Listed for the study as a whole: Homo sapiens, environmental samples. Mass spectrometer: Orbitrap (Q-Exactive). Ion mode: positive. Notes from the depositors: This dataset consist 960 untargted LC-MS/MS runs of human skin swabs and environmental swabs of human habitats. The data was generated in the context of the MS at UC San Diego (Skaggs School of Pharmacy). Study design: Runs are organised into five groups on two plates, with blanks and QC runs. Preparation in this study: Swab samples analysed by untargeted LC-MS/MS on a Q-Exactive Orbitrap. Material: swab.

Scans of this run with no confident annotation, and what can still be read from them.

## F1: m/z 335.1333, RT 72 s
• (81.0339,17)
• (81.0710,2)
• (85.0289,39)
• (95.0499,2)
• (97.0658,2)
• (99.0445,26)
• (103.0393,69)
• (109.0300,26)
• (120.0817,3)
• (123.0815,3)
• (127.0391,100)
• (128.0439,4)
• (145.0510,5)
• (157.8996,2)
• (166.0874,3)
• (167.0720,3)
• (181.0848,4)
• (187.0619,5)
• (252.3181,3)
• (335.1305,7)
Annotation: Likely formula C14H22O9 ([M+H]+, ion C14H23O9+). Confidence 0.76.
Peak formulas, by exact mass: 335.1305 C14H23O9+ precursor | 127.0391 C6H7O3+ | 103.0393 C4H7O3+ | 99.0445 C5H7O2+ | 85.0289 C4H5O2+ | 81.0339 C5H5O+

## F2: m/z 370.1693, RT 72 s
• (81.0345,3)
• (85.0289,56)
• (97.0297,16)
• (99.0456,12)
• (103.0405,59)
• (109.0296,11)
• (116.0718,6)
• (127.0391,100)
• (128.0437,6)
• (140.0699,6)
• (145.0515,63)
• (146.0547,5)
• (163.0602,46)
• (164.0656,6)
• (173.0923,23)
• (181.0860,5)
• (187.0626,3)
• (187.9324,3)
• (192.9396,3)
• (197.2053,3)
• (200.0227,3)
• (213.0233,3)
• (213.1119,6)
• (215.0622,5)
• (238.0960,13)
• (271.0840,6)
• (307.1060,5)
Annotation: Small ions: 173.0923 C7H13N2O3+, 127.0391 C6H7O3+, 85.0289 C4H5O2+.

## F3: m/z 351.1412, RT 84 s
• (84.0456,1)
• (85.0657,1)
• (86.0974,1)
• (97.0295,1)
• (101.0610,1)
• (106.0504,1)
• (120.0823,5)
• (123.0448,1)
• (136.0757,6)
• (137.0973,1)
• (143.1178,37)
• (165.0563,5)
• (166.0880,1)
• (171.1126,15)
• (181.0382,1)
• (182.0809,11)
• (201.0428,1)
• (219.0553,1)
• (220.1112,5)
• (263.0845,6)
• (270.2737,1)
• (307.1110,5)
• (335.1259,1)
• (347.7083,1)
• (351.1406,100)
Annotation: Small ions: 143.1178 C7H15N2O+, 136.0757 C8H10NO+.

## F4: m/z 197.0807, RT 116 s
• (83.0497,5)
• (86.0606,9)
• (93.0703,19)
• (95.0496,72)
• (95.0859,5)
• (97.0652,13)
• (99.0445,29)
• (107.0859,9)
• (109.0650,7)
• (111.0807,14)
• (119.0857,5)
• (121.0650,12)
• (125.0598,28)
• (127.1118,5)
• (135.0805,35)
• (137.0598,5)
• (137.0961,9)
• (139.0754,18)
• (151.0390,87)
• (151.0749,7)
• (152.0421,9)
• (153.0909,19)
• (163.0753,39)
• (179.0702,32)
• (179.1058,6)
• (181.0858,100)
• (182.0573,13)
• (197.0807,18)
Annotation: Ion formula C10H13O4+; adduct and structure open. Confidence 1.00.
Peak formulas, by exact mass: 197.0807 C10H13O4+ precursor | 182.0573 C9H10O4+• | 179.0702 C10H11O3+ (loss of H2O) | 153.0909 C9H13O2+ (loss of CO2) | 151.0749 C9H11O2+ (loss of CH2O2) | 151.0390 C8H7O3+ (loss of C2H6O) | 139.0754 C8H11O2+ (loss of C2H2O2) | 137.0598 C8H9O2+ (loss of C2H4O2) | 135.0805 C9H11O+ (loss of CH2O3) | 125.0598 C7H9O2+ (loss of C3H4O2) | 121.0650 C8H9O+ (loss of C2H4O3) | 119.0857 C9H11+ (loss of CH2O4) | 111.0807 C7H11O+ (loss of C3H2O3) | 109.0650 C7H9O+ (loss of C3H4O3) | 107.0859 C8H11+ (loss of C2H2O4) | 99.0445 C5H7O2+ (loss of C5H6O2) | 97.0652 C6H9O+ | 95.0859 C7H11+ | 95.0496 C6H7O+ | 93.0703 C7H9+ | 83.0497 C5H7O+

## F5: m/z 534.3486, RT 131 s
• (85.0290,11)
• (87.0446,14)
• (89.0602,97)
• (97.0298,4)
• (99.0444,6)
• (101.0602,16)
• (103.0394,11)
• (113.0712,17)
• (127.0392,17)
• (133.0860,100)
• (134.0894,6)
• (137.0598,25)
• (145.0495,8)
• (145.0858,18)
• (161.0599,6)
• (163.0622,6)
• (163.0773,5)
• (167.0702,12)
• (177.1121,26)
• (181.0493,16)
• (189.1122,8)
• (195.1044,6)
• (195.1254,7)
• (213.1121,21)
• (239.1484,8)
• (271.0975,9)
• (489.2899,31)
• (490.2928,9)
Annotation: Likely formula C23H48O12 ([M+NH4]+, ion C23H52NO12+). Confidence 0.79.
Peak formulas, by exact mass: 489.2899 C21H45O12+ (loss of C2H7N) | 239.1484 C10H23O6+ | 213.1121 C11H17O4+ | 189.1122 C9H17O4+ | 181.0493 C9H9O4+ | 177.1121 C8H17O4+ | 167.0702 C9H11O3+ | 161.0599 C10H9O2+ | 145.0858 C7H13O3+ | 145.0495 C6H9O4+ | 137.0598 C8H9O2+ | 133.0860 C6H13O3+ | 127.0392 C6H7O3+ | 103.0394 C4H7O3+ | 101.0602 C5H9O2+ | 99.0444 C5H7O2+ | 89.0602 C4H9O2+ | 87.0446 C4H7O2+ | 85.0290 C4H5O2+
Chance of each structure for C23H48O12 [M+NH4]+: 0.15 COCCOCCOCCOCCOCCOCCOCCOCCOCCOCCOCCO | 0.04 CC(O)COCCOCCOCCOCCOCCOCCOCCOCCOCCOCCO | 0.03 OCCOCCOCCOCCOCCOCCCOCCOCCOCCOCCOCCO (in silico) | 0.78 something else

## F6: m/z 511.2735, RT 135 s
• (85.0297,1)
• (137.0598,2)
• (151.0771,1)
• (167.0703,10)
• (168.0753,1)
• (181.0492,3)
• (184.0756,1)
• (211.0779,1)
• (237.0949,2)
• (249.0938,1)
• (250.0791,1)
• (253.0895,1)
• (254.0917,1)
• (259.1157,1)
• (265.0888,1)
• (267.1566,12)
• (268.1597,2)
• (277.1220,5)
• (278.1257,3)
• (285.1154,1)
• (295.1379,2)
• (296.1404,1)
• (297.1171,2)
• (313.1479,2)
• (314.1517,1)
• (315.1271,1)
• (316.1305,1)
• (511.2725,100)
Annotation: Ion formula probably C21H44NaO12+. Another ion of the same compound would help confirm this. Confidence 0.71.
Peak formulas, by exact mass: 511.2725 C21H44NaO12+ precursor | 265.0888 C8H18NaO8+ | 259.1157 C10H20NaO6+ | 249.0938 C8H18NaO7+ | 181.0492 C9H9O4+ | 167.0703 C9H11O3+ | 137.0598 C8H9O2+

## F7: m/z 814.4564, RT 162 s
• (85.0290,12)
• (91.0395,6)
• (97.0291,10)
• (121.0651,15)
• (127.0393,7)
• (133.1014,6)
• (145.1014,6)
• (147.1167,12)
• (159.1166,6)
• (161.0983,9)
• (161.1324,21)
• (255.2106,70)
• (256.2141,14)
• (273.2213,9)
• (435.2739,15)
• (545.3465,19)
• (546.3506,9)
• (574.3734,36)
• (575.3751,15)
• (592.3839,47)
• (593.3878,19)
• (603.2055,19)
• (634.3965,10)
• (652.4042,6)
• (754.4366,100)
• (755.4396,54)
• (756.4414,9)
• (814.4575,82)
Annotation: Likely formula C41H67NO15 ([M+H]+, ion C41H68NO15+). Confidence 0.72.
Peak formulas, by exact mass: 814.4575 C41H68NO15+ precursor | 754.4366 C39H64NO13+ (loss of C2H4O2) | 634.3965 C35H56NO9+ | 592.3839 C33H54NO8+ | 574.3734 C33H52NO7+ | 545.3465 C32H49O7+ | 435.2739 C25H39O6+ | 273.2213 C19H29O+ | 255.2106 C19H27+ | 161.1324 C12H17+ | 159.1166 C12H15+ | 147.1167 C11H15+ | 145.1014 C11H13+ | 133.1014 C10H13+ | 127.0393 C6H7O3+ | 121.0651 C8H9O+ | 97.0291 C5H5O2+ | 91.0395 C3H7O3+ | 85.0290 C4H5O2+

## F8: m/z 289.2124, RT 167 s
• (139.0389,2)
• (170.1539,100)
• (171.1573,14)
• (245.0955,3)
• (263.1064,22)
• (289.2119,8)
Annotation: Tentatively 2-[2-hydroxyethyl-[2-(octanoylamino)ethyl]amino]acetic acid, CCCCCCCC(=O)NCCN(CCO)CC(=O)O (C14H28N2O4, [M+H]+). Confidence 0.64.
Peak formulas, by exact mass: 289.2119 C14H29N2O4+ precursor | 170.1539 C10H20NO+
Chance of each structure for C14H28N2O4 [M+H]+: 0.64 2-[2-hydroxyethyl-[2-(octanoylamino)ethyl]amino]acetic acid, CCCCCCCC(=O)NCCN(CCO)CC(=O)O | 0.36 something else

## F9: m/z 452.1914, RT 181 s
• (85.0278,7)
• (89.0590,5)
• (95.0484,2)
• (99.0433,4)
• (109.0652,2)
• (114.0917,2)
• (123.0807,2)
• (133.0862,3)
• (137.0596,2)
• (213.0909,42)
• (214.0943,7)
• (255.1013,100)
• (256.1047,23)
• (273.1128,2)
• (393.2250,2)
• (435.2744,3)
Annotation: Ion formula probably C22H30NO9+. Another ion of the same compound would help confirm this. Confidence 0.73.
Peak formulas, by exact mass: 255.1013 C16H15O3+ | 213.0909 C14H13O2+ | 89.0590 C4H9O2+ | 85.0278 C4H5O2+

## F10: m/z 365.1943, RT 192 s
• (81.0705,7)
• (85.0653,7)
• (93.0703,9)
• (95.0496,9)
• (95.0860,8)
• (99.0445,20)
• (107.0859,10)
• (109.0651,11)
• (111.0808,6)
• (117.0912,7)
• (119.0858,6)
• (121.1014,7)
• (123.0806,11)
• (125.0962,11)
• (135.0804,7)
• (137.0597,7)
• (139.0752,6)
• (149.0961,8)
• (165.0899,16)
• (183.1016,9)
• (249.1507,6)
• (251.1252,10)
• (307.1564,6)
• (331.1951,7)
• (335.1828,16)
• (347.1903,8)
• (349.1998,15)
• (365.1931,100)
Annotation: Ion formula probably C18H30NaO6+. Another ion of the same compound would help confirm this. Confidence 0.65.
Peak formulas, by exact mass: 365.1931 C18H30NaO6+ precursor | 335.1828 C17H28NaO5+ (loss of CH2O) | 251.1252 C12H20NaO4+ | 183.1016 C10H15O3+ | 149.0961 C10H13O+ | 139.0752 C8H11O2+ | 137.0597 C8H9O2+ | 135.0804 C9H11O+ | 121.1014 C9H13+ | 119.0858 C9H11+ | 117.0912 C6H13O2+ | 111.0808 C7H11O+ | 109.0651 C7H9O+ | 107.0859 C8H11+ | 99.0445 C5H7O2+ | 95.0860 C7H11+ | 95.0496 C6H7O+ | 93.0703 C7H9+ | 85.0653 C5H9O+ | 81.0705 C6H9+

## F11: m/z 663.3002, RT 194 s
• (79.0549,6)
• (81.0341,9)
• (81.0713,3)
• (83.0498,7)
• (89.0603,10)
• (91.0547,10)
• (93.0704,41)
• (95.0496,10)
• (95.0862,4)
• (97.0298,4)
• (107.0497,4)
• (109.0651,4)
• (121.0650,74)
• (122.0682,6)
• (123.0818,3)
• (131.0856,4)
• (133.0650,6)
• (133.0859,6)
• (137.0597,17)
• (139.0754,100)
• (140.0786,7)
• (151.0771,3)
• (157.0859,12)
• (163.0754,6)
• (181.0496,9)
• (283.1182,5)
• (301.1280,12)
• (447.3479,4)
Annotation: Likely formula C34H46O13 ([M+H]+, ion C34H47O13+). Confidence 0.77.
Peak formulas, by exact mass: 301.1280 C14H21O7+ | 283.1182 C14H19O6+ | 181.0496 C9H9O4+ | 163.0754 C10H11O2+ | 157.0859 C8H13O3+ | 139.0754 C8H11O2+ | 137.0597 C8H9O2+ | 133.0859 C6H13O3+ | 133.0650 C9H9O+ | 131.0856 C10H11+ | 121.0650 C8H9O+ | 95.0496 C6H7O+ | 93.0704 C7H9+ | 91.0547 C7H7+ | 89.0603 C4H9O2+ | 83.0498 C5H7O+ | 81.0341 C5H5O+ | 79.0549 C6H7+

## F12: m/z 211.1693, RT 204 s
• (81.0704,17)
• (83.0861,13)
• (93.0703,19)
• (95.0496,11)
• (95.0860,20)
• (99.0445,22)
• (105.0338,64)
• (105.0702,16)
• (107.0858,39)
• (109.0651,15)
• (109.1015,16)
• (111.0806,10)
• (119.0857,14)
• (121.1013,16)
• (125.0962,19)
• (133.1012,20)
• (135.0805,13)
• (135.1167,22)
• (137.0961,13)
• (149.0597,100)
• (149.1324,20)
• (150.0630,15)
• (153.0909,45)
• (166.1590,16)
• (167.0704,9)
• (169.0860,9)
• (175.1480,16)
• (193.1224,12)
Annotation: Likely formula C13H22O2 ([M+H]+, ion C13H23O2+). Confidence 0.88.
Peak formulas, by exact mass: 175.1480 C13H19+ (loss of 2 H2O) | 153.0909 C9H13O2+ (loss of C4H10) | 149.1324 C11H17+ (loss of C2H6O2) | 137.0961 C9H13O+ (loss of C4H10O) | 135.1167 C10H15+ (loss of C3H8O2) | 133.1012 C10H13+ (loss of C3H10O2) | 121.1013 C9H13+ (loss of C4H10O2) | 111.0806 C7H11O+ | 109.1015 C8H13+ | 109.0651 C7H9O+ | 107.0858 C8H11+ | 105.0702 C8H9+ | 99.0445 C5H7O2+ | 95.0860 C7H11+ | 95.0496 C6H7O+ | 93.0703 C7H9+ | 83.0861 C6H11+ | 81.0704 C6H9+

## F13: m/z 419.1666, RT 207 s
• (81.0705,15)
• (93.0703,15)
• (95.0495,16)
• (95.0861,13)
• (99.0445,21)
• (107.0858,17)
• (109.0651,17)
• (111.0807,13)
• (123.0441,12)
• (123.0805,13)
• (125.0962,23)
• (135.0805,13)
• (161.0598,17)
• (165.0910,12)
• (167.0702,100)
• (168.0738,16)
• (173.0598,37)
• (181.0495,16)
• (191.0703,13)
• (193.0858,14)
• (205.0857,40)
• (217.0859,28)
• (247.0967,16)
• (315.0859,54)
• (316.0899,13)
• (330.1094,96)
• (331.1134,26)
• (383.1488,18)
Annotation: Candidate ion formulas, none certain: C20H28NaO8+, score 0.14. Small ions: 135.0805 C9H11O+, 123.0441 C7H7O2+, 111.0807 C7H11O+, 109.0651 C7H9O+, 107.0858 C8H11+, 99.0445 C5H7O2+, 95.0861 C7H11+, 95.0495 C6H7O+, 93.0703 C7H9+, 81.0705 C6H9+.

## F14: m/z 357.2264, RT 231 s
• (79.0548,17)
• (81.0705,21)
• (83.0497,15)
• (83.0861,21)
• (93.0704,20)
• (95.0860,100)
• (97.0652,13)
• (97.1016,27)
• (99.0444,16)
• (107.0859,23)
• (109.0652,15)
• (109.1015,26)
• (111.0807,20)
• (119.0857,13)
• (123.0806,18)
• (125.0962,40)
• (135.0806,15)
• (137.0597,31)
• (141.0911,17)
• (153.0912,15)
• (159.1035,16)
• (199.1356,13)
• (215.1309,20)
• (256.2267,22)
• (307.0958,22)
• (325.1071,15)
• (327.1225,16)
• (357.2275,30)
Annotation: Likely formula C19H32O6 ([M+H]+, ion C19H33O6+). Confidence 0.82.
Peak formulas, by exact mass: 357.2275 C19H33O6+ precursor | 153.0912 C9H13O2+ | 141.0911 C8H13O2+ | 137.0597 C8H9O2+ | 135.0806 C9H11O+ | 119.0857 C9H11+ | 111.0807 C7H11O+ | 109.1015 C8H13+ | 109.0652 C7H9O+ | 107.0859 C8H11+ | 99.0444 C5H7O2+ | 97.1016 C7H13+ | 97.0652 C6H9O+ | 95.0860 C7H11+ | 93.0704 C7H9+ | 83.0861 C6H11+ | 83.0497 C5H7O+ | 81.0705 C6H9+ | 79.0548 C6H7+

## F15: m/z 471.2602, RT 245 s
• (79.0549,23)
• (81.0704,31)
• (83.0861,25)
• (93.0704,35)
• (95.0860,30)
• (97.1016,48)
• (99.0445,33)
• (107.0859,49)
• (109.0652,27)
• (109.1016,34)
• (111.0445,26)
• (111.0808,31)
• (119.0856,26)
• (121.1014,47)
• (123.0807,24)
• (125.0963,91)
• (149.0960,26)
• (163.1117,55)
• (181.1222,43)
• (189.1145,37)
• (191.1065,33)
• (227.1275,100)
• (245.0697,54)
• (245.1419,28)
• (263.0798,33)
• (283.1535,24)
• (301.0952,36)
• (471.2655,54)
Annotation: Candidate ion formulas, none certain: C25H35N4O5+, score 0.22. Small ions: 163.1117 C11H15O+, 149.0960 C10H13O+, 121.1014 C9H13+, 119.0856 C9H11+, 111.0808 C7H11O+, 111.0445 C6H7O2+, 109.1016 C8H13+, 109.0652 C7H9O+, 107.0859 C8H11+, 99.0445 C5H7O2+, 97.1016 C7H13+, 95.0860 C7H11+, 93.0704 C7H9+, 83.0861 C6H11+, 81.0704 C6H9+, 79.0549 C6H7+.

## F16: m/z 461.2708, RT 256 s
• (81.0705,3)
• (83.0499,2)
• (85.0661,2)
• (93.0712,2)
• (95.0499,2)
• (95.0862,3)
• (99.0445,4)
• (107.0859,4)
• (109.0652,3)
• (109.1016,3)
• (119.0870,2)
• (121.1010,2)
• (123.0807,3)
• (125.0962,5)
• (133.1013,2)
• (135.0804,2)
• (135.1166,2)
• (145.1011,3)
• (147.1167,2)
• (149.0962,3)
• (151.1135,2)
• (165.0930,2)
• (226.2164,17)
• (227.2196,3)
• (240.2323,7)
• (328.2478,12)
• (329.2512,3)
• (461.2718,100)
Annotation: Ion formula probably C19H37N6O7+. The call may need more than this one scan. Confidence 0.67.
Peak formulas, by exact mass: 461.2718 C19H37N6O7+ precursor | 240.2323 C15H30NO+ | 226.2164 C14H28NO+ | 149.0962 C10H13O+ | 147.1167 C11H15+ | 145.1011 C11H13+ | 135.1166 C10H15+ | 135.0804 C9H11O+ | 133.1013 C10H13+ | 121.1010 C9H13+ | 109.1016 C8H13+ | 109.0652 C7H9O+ | 107.0859 C8H11+ | 99.0445 C5H7O2+ | 95.0862 C7H11+ | 95.0499 C6H7O+ | 83.0499 C5H7O+ | 81.0705 C6H9+
Chance of each structure for C19H33N5O7 [M+NH4]+: 0.10 CC(=O)NC(C)C(=O)NC(C)C(=O)NC(C)C(=O)NC(C(=O)NC(C)C(=O)O)C(C)C (in silico) | 0.90 something else

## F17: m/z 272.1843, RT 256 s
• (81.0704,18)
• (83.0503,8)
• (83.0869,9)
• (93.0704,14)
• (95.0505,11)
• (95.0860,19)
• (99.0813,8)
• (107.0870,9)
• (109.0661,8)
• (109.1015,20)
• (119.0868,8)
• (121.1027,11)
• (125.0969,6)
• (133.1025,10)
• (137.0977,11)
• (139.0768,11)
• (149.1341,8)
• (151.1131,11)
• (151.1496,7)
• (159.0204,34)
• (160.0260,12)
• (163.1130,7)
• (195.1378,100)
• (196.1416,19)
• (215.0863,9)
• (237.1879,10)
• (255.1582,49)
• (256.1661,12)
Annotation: Neutral losses: NH3 to 255.1582. Small ions: 109.1015 C8H13+, 95.0860 C7H11+, 93.0704 C7H9+, 81.0704 C6H9+.

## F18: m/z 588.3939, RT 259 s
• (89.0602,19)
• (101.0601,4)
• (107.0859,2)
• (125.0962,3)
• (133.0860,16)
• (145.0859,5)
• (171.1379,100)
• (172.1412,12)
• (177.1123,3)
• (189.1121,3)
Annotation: Tentatively CCCCCCCC(=O)OCCOCCOCCOCCOCC(O)COCCOCCOCCOCCO or a related isomer (C27H54O12, [M+NH4]+). Confidence 0.51.
Peak formulas, by exact mass: 171.1379 C10H19O2+ | 145.0859 C7H13O3+ | 133.0860 C6H13O3+ | 89.0602 C4H9O2+
Chance of each structure for C27H54O12 [M+NH4]+: 0.30 CCCCCCCC(=O)OCCOCCOCCOCCOCC(O)COCCOCCOCCOCCO | 0.03 CCCCCCCC(=O)OCCOCC(O)COCCOCCOCCOCCOCCOCCOCCO (in silico) | 0.67 something else

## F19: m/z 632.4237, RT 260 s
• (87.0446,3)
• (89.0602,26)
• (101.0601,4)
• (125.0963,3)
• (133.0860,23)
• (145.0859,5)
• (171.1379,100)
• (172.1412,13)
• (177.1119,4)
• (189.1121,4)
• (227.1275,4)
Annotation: Likely formula C29H58O13 ([M+NH4]+, ion C29H62NO13+). A better scan would help confirm this. Confidence 0.75.
Peak formulas, by exact mass: 177.1119 C8H17O4+ | 171.1379 C10H19O2+ | 145.0859 C7H13O3+ | 133.0860 C6H13O3+ | 89.0602 C4H9O2+
Chance of each structure for C29H58O13 [M+NH4]+: 0.07 CCCCCCCC(=O)OCCOCCOCCOCCOCCOCC(O)COCCOCCOCCOCCO (in silico) | 0.04 CCCCCCCC(=O)OCCOCCOCCOCCOCCOCCOCCOCCOCCOCC(O)CO (in silico) | 0.89 something else
